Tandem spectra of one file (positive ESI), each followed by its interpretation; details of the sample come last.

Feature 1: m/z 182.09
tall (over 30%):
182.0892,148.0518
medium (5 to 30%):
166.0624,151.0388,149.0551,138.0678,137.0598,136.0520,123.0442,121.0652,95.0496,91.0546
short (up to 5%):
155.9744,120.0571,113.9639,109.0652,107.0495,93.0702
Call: No annotation. Elutes at 1.7 min.

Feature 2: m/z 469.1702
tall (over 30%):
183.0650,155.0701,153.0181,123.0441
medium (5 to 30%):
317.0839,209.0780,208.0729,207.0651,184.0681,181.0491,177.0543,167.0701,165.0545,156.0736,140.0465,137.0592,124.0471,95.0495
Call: Low-mass fragments fit 123.0441 C7H7O2+, 95.0495 C6H7O+. Elutes at 1.7 min.

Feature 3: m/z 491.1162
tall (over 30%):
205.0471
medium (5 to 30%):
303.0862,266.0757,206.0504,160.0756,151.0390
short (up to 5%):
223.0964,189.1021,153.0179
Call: Not annotated. Elutes at 1.7 min.

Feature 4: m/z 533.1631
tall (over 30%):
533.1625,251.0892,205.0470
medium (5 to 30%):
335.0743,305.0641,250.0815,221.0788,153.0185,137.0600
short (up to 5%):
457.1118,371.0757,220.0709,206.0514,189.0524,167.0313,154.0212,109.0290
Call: No annotation. Elutes at 1.7 min.

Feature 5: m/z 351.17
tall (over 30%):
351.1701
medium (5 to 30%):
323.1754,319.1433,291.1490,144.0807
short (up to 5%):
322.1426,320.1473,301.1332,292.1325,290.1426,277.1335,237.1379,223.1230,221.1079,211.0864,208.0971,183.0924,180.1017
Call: Low-mass fragments fit 144.0807 C10H10N+. Elutes at 1.8 min.

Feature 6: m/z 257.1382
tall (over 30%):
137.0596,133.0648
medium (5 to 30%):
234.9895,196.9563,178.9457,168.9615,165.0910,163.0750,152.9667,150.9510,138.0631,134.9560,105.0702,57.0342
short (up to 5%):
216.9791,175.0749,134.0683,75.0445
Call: Low-mass fragments fit 105.0702 C8H9+, 57.0342 C3H5O+. Elutes at 1.6 min.

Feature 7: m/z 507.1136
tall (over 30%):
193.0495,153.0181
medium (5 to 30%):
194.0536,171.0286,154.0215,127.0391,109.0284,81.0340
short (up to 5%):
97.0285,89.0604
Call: Low-mass fragments fit 127.0391 C6H7O3+, 109.0284 C6H5O2+, 81.0340 C5H5O+. Elutes at 1.7 min.

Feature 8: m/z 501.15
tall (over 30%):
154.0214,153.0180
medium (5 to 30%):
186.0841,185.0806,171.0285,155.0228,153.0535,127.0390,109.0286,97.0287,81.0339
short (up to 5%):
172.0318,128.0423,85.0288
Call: Low-mass fragments fit 127.0390 C6H7O3+, 109.0286 C6H5O2+, 97.0287 C5H5O2+, 81.0339 C5H5O+. Elutes at 1.9 min.

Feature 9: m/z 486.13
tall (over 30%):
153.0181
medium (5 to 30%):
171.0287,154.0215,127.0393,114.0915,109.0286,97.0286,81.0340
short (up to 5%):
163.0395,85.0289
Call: Low-mass fragments fit 127.0393 C6H7O3+, 114.0915 C6H12NO+, 109.0286 C6H5O2+, 97.0286 C5H5O2+, 81.0340 C5H5O+. Elutes at 1.6 min.

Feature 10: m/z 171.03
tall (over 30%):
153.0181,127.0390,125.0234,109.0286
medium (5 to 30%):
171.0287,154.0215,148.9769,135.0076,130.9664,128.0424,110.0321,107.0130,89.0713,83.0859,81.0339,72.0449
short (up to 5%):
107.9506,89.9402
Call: Low-mass fragments fit 127.0390 C6H7O3+, 125.0234 C6H5O3+, 109.0286 C6H5O2+, 81.0339 C5H5O+. Elutes at 1.7 min.

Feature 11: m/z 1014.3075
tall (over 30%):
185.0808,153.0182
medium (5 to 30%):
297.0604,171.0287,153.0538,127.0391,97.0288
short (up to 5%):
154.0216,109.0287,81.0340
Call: Low-mass fragments fit 127.0391 C6H7O3+, 97.0288 C5H5O2+. Elutes at 1.9 min.

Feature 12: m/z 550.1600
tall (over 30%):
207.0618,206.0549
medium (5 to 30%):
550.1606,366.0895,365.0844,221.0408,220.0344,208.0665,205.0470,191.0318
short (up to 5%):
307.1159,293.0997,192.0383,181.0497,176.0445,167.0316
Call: C24H30NaO13+; most likely C24H30O13 as [M+Na]+. No structure assigned. What was isolated is the M+1 isotope of that ion. Estimated probability 0.81. Elutes at 1.9 min.

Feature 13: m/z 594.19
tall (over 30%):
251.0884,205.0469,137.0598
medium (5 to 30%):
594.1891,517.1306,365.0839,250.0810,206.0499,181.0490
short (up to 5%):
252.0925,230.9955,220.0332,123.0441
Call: C26H34NaO14+; most likely C26H34O14 as [M+Na]+. No structure assigned. What was isolated is the M+1 isotope of that ion. Estimated probability 0.74. Elutes at 1.8 min.

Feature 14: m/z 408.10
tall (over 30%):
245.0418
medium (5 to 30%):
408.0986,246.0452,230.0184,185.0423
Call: Tentatively Calycanthoside, COc1cc2ccc(=O)oc2c(OC)c1OC1OC(CO)C(O)C(O)C1O or a related isomer (C17H20O10, [M+Na]+). What was isolated is the M+1 isotope of that ion. Estimated probability 0.60. Elutes at 1.6 min.

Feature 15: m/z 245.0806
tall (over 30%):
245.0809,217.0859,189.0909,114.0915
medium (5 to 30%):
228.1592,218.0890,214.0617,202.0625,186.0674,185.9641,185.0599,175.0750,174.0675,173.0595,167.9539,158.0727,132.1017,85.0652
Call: Low-mass fragments fit 114.0915 C6H12NO+, 85.0652 C5H9O+. Elutes at 1.7 min.

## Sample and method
Sample origin: Euphorbiaceae
Mass spectrometer: Q-Exactive Plus
Preparation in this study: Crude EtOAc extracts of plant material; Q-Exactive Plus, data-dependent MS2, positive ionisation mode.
Method: Q-Exactive Plus, ddMS2, positive mode
Extract: ethyl acetate
Setting: New Caledonia
Material: plant crude extract
Data set: New Caledonian Euphorbiaceae part1
Tags: euphorbiaceae, new-caledonia
